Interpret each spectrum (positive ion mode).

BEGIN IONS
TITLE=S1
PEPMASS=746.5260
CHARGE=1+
89.060 196 C4H9O2+
133.086 119
227.201 999 C14H27O2+
228.204 137
449.335 60
END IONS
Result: [M+NH4]+ of C36H72O14; probably CCCCCCCCCCCC(=O)OCCOCCOCCOCCOCCOCCOCCOCCOCCOCCOCCOCCO or a near isomer. Likely class: Fatty Acyls. (p = 0.71). Retention time: 5.3 min.
Structure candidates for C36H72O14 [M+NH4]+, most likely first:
  CCCCCCCCCCCC(=O)OCCOCCOCCOCCOCCOCCOCCOCCOCCOCCOCCOCCO: 0.71
  none of these: 0.29

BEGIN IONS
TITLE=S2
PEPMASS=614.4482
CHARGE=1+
89.060 131 C4H9O2+
133.086 75
148.073 47
202.084 188
227.201 999 C14H27O2+
228.204 135
315.167 157
327.168 61
END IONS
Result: Tentatively CCCCCCCCCCCC(=O)OCCOCCOCCOCCOCCOCCOCCOCCOCCO or a related isomer (C30H60O11, [M+NH4]+). Likely class: Fatty Acyls. (p = 0.68). Retention time: 5.3 min.
Structure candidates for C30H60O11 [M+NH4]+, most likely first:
  CCCCCCCCCCCC(=O)OCCOCCOCCOCCOCCOCCOCCOCCOCCO: 0.68
  none of these: 0.32

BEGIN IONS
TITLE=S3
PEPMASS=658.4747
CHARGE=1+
89.060 159 C4H9O2+
133.086 94
227.201 999 C14H27O2+
228.204 125
END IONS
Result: Tentatively CCCCCCCCCCCC(=O)OCCOCCOCCOCCOCCOCCOCCOCCOCCOCCO or a related isomer (C32H64O12, [M+NH4]+). Likely class: Fatty Acyls. (p = 0.69). Retention time: 5.3 min.
Structure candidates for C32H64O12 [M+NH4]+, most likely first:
  CCCCCCCCCCCC(=O)OCCOCCOCCOCCOCCOCCOCCOCCOCCOCCO: 0.69
  none of these: 0.31

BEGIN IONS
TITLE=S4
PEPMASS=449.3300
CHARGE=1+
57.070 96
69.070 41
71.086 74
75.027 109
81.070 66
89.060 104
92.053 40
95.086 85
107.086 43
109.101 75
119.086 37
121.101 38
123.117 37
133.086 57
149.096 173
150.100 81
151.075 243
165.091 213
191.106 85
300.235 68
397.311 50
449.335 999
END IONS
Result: Low-mass fragments fit 123.117 C9H15+, 119.086 C9H11+, 109.101 C8H13+, 107.086 C8H11+, 95.086 C7H11+, 89.060 C4H9O2+, 81.070 C6H9+, 71.086 C5H11+, 69.070 C5H9+, 57.070 C4H9+. Candidate ion formulas, none certain: C24H49O5S+ 0.38. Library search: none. Retention time: 5.4 min.

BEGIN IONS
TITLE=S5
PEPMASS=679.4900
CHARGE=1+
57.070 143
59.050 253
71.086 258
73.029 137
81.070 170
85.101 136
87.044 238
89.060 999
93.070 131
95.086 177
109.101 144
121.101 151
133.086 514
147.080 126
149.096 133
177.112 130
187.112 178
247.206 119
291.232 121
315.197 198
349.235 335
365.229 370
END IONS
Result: Low-mass fragments fit 109.101 C8H13+, 95.086 C7H11+, 93.070 C7H9+, 89.060 C4H9O2+, 87.044 C4H7O2+, 85.101 C6H13+, 81.070 C6H9+, 73.029 C3H5O2+, 71.086 C5H11+, 59.050 C3H7O+, 57.070 C4H9+. Candidate ion formulas, none certain: C38H67N2O8+ 0.12. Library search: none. Retention time: 5.4 min.

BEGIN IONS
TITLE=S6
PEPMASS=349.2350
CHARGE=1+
57.070 67 C4H9+
69.070 90 C5H9+
71.086 64 C5H11+
81.070 107 C6H9+
83.086 53 C6H11+
89.060 58
95.086 105 C7H11+
107.085 58 C8H11+
109.065 59 C7H9O+
109.101 84 C8H13+
119.086 50 C9H11+
121.101 68
123.080 259 C8H11O+
123.117 47 C9H15+
133.101 45
147.117 45 C11H15+
151.075 92 C9H11O2+
179.143 999 C12H19O+
180.146 125
293.211 157
331.263 69
349.235 955 precursor
END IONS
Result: Best ion formula, uncertain: C19H34NaO4+. (p = 0.52). Retention time: 5.4 min.

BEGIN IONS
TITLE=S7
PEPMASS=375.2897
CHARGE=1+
67.055 182 C5H7+
81.070 445 C6H9+
93.070 183 C7H9+
95.086 384 C7H11+
107.086 210 C8H11+
109.101 342 C8H13+
121.101 348
123.117 203 C9H15+
133.101 217
135.117 358 C10H15+
147.117 303 C11H15+
149.096 240 C10H13O+
161.133 273 C12H17+
167.107 178 C10H15O2+
275.200 598 C18H27O2+
279.232 180 C18H31O2+ (C6H8O lost)
293.210 999 C18H29O3+ (C6H10 lost)
294.214 281
325.237 631
326.241 201
339.269 179 C24H35O+ (2 H2O lost)
357.279 371 C24H37O2+ (H2O lost)
END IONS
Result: Ion formula C24H39O3+; adduct and structure open. A better scan would help confirm this. (p = 0.97). Retention time: 5.4 min.

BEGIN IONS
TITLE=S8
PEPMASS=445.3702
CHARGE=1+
81.070 62 C6H9+
95.086 61 C7H11+
109.101 55 C8H13+
149.096 434 C10H13O+
150.099 42
165.091 999 C10H13O2+
166.095 121
205.122 55 C13H17O2+
END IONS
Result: C29H49O3+; most likely C29H48O3 as [M+H]+. No structure assigned. Likely class: Prenol lipids. (p = 0.80). Retention time: 5.5 min.
Structure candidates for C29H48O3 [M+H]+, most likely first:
  Cc1c(C)c2c(c(C)c1O)CC(=O)C(C)(CCCC(C)CCCC(C)CCCC(C)C)O2: 0.06
  Cc1c(C)c2c(c(C)c1O)CCC(C)(CCCC(C)CCCC(C)CCCC(C)C=O)O2 (in silico): 0.03
  Cc1c(C)c2c(c(C)c1O)CCC(C)(C(=O)CCC(C)CCCC(C)CCCC(C)C)O2 (in silico): 0.03
  none of these: 0.88

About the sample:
Organism: Rattus norvegicus
MS platform: Q Exactive
Study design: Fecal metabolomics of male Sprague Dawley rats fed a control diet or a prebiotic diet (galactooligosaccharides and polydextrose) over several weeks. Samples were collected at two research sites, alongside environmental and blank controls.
Material: feces
Project: ONR RatStudy
